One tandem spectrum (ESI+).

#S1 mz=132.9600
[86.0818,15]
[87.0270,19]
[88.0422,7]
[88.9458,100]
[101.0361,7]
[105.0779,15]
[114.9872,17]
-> Likely inorganic or metal-containing ion. A better scan would help confirm this. (p = 0.78). It comes off at 6.8 min.

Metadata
Species: Homo sapiens
Mass spectrometer: LTQ Orbitrap Velos (Thermo Scientific)
Material: maternal plasma
Title: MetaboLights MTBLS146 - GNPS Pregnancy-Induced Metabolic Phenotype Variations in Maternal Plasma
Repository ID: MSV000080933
